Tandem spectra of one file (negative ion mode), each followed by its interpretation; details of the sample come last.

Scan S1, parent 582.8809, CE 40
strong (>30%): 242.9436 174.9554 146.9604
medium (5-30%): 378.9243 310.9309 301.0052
Reads as inorganic or metal-containing ion. Estimated probability 0.80. Elutes at 528 s.

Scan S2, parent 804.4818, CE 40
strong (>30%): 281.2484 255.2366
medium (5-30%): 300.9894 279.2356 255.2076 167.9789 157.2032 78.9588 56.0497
Tentative composition C42H72NNaO10P-. This ion alone may not settle the call. The spectrum may be mixed. Elutes at 530 s.

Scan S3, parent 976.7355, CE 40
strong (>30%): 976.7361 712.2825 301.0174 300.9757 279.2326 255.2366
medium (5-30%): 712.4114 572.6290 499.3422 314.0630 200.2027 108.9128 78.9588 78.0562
Tentative composition C57H103NO9P-. A better scan would help confirm this. Elutes at 529 s.

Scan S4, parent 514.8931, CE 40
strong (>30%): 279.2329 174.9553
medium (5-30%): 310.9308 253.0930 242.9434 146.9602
Reads as inorganic or metal-containing ion. A better scan would help confirm this. Estimated probability 0.78. The spectrum may be mixed. Elutes at 530 s.

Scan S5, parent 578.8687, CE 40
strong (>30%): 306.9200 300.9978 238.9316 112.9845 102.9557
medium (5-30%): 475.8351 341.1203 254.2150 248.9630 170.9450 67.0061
Reads as inorganic or metal-containing ion. Estimated probability 0.80. Elutes at 530 s.

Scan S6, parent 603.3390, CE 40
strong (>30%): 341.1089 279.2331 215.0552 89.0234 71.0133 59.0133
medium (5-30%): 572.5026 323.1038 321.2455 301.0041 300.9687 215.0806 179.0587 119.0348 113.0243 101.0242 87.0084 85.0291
Tentative composition C30H51O12-. This ion alone may not settle the call. Elutes at 528 s.

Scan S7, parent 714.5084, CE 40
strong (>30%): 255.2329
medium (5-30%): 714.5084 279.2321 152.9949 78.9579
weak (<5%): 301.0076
Ion formula C39H73NO8P-; adduct and structure open. Elutes at 529 s.

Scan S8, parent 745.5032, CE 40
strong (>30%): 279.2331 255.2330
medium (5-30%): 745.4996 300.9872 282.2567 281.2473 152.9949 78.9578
Ion formula C40H74O10P-; adduct and structure open. A better scan would help confirm this. Elutes at 530 s.

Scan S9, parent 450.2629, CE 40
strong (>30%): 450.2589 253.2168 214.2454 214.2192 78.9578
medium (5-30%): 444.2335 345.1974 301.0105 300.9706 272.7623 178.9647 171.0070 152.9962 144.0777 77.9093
Tentative composition C21H41NO7P-. Elutes at 528 s.

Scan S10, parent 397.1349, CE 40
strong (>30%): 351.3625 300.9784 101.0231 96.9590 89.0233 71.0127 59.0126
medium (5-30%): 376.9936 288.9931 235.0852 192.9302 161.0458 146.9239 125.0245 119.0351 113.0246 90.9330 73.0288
Formula: undetermined. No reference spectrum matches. The spectrum may be mixed. Elutes at 529 s.

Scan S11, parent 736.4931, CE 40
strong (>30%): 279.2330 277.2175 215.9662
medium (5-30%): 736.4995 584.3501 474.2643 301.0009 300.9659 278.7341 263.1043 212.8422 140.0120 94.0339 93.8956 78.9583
Ion formula C41H71NO8P-; adduct and structure open. Elutes at 527 s.

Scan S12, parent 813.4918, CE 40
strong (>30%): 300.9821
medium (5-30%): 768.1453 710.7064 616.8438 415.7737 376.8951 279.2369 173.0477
Tentative composition C43H74O12P-. Much of the strong signal is not assigned to this ion. Elutes at 529 s.

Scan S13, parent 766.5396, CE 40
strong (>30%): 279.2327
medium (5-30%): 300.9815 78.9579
Ion formula C43H77NO8P-; adduct and structure open. Elutes at 530 s.

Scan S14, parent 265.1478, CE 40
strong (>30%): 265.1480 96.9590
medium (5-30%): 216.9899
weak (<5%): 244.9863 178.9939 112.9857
Formula candidates: C12H25O4S- (32% of fragment height). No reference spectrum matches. Elutes at 527 s.

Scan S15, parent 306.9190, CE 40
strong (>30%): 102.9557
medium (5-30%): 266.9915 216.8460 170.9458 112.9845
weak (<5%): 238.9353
Reads as inorganic or metal-containing ion. Estimated probability 0.80. Elutes at 527 s.

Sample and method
Organism or sample type: Triticum aestivum
MS platform: Thermo Q Exactive HF-X Orbitrap
Study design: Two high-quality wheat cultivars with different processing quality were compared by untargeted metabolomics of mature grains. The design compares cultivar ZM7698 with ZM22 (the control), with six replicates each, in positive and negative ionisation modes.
Method: negative polarity, C18
Strain: Zhoumai 22
Material: grain
Extract: 80% methanol
Sample: sample source: wheat grains
Dataset: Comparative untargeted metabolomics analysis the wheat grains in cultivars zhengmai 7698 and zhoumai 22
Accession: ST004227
